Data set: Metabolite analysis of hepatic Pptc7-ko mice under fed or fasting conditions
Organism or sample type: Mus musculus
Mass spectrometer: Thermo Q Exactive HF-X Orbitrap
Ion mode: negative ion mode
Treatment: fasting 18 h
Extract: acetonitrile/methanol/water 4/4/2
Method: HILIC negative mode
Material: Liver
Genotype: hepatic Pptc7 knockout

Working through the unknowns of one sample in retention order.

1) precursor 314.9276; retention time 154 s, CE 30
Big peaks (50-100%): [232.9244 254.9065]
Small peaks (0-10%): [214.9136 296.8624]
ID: Likely inorganic or metal-containing ion. (p = 0.80)

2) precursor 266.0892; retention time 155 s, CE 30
Big peaks (50-100%): [134.0463 [C5H4N5-]]
Mid-size peaks (10-50%): [266.0894 [C10H12N5O4- (precursor)]]
ID: Tentatively Adenosine, Nc1ncnc2c1ncn2C1OC(CO)C(O)C1O (C10H13N5O4, [M-H]-). Likely class: Purine nucleosides. Another ion of the same compound would help confirm this. (p = 0.67)

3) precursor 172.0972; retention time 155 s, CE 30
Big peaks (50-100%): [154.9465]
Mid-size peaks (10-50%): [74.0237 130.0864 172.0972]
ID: Likely formula C8H15NO3 ([M-H]-, ion C8H14NO3-). Some main peaks are unassigned, so the spectrum may be mixed.

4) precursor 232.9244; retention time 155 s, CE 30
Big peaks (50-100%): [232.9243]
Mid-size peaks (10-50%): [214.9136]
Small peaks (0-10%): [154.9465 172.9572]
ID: Likely inorganic or metal-containing ion. (p = 0.80)

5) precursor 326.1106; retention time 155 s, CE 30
Big peaks (50-100%): [134.0463 [C5H4N5- deprotonated adenine]]
Small peaks (0-10%): [59.0127 [C2H3O2-] 266.0892]
ID: [M+CH3COO]- of C10H13N5O4, probably Adenosine, Nc1ncnc2c1ncn2C1OC(CO)C(O)C1O. (p = 0.72).
Chance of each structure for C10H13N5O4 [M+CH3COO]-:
Adenosine, Nc1ncnc2c1ncn2C1OC(CO)C(O)C1O: 0.72
none of these: 0.28

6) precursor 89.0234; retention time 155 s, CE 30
Big peaks (50-100%): [89.0234 [C3H5O3- (precursor)]]
Small peaks (0-10%): [62.0025 71.0128 [C3H3O2-] 87.0077]
ID: Likely formula C3H6O3 ([M-H]-, ion C3H5O3-). (p = 0.83).
Chance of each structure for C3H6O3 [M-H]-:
Dihydroxyacetone, O=C(CO)CO: 0.18
Lactic acid, CC(O)C(=O)O: 0.07
1,1-dihydroxypropan-2-one, CC(=O)C(O)O: 0.05
Glyceraldehyde, O=CC(O)CO: 0.04
none of these: 0.66

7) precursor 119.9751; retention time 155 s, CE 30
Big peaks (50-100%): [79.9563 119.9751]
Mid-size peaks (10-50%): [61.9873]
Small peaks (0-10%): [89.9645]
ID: Best ion formula, uncertain: C2H2NO3S-. (p = 0.84)

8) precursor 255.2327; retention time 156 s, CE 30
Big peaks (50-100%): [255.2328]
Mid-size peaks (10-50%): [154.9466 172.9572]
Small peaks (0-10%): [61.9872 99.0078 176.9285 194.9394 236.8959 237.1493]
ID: Likely formula C16H32O2 ([M-H]-, ion C16H31O2-).

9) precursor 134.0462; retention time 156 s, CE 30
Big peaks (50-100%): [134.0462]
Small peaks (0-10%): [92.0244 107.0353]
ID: Likely inorganic or metal-containing ion. A better scan would help confirm this. (p = 0.78)

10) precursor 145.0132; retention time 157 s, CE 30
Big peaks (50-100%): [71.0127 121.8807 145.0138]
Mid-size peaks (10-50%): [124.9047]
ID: Best ion formula, uncertain: C5H5O5-. A better scan would help confirm this. The spectrum may be mixed.

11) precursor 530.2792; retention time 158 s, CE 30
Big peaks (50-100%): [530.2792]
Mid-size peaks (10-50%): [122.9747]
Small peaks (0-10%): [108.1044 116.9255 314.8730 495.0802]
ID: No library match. Tentative formulas, best first: C26H44NO8S- 0.11.

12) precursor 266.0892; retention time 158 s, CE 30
Big peaks (50-100%): [134.0463 [C5H4N5-]]
Mid-size peaks (10-50%): [266.0894 [C10H12N5O4- (precursor)]]
ID: [M-H]- of C10H13N5O4; a weak lead is Adenosine, Nc1ncnc2c1ncn2C1OC(CO)C(O)C1O or something close to it. A better scan would help confirm this. (p = 0.65).
Chance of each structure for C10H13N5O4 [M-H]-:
Adenosine, Nc1ncnc2c1ncn2C1OC(CO)C(O)C1O: 0.44
Nc1nncc2c1ncn2C1OC(CO)C(O)C1O: 0.04
none of these: 0.52

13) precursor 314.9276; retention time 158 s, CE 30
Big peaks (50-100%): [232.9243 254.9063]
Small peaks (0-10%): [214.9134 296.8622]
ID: Likely inorganic or metal-containing ion. (p = 0.80)

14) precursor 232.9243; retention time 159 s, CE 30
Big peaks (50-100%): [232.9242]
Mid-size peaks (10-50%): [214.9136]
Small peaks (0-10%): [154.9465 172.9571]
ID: Likely inorganic or metal-containing ion. (p = 0.80)

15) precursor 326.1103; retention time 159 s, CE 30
Big peaks (50-100%): [134.0463 [C5H4N5- deprotonated adenine]]
Small peaks (0-10%): [59.0127 [C2H3O2-] 266.0896]
ID: [M+CH3COO]- of C10H13N5O4, probably Adenosine, Nc1ncnc2c1ncn2C1OC(CO)C(O)C1O. (p = 0.72).
Chance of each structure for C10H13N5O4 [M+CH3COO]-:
Adenosine, Nc1ncnc2c1ncn2C1OC(CO)C(O)C1O: 0.72
none of these: 0.28

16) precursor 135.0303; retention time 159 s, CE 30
Big peaks (50-100%): [135.0303 [C5H3N4O- (precursor)]]
Mid-size peaks (10-50%): [92.0244 [C4H2N3-]]
Small peaks (0-10%): [79.9562 80.9641 108.0386]
ID: Ion formula C5H3N4O-; adduct and structure open. A better scan would help confirm this. (p = 0.98)

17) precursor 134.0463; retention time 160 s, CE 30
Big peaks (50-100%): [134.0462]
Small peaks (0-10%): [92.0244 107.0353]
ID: Likely inorganic or metal-containing ion. A better scan would help confirm this. (p = 0.78)

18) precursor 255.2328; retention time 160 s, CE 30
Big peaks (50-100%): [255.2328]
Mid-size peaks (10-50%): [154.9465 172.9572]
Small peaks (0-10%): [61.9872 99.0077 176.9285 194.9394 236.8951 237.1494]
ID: Ion formula C16H31O2-; adduct and structure open.

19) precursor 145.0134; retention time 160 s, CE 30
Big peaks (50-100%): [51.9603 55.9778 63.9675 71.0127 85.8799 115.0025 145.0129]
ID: Likely inorganic or metal-containing ion. (p = 0.65) The spectrum may be mixed.

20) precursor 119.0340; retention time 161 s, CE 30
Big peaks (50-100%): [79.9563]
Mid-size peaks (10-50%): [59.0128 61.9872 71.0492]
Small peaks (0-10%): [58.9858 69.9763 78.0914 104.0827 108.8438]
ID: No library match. No confident formula. Precursor loses C2H4O2 to 59.0128.

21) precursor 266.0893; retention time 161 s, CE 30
Big peaks (50-100%): [134.0462 [C5H4N5-]]
Mid-size peaks (10-50%): [266.0893 [C10H12N5O4- (precursor)]]
ID: Likely formula C10H13N5O4 ([M-H]-, ion C10H12N5O4-). (p = 0.86).
Chance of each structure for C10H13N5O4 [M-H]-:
Adenosine, Nc1ncnc2c1ncn2C1OC(CO)C(O)C1O: 0.11
2-(hydroxymethyl)-5-(2-imino-1H-purin-9-yl)oxolane-3,4-diol, N=c1nc2c(c[nH]1)ncn2C1OC(CO)C(O)C1O: 0.03
none of these: 0.86

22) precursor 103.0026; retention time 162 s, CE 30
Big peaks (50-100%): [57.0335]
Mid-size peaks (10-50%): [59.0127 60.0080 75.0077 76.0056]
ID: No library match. No confident formula. Precursor loses CO to 75.0077, CO2 to 59.0127.
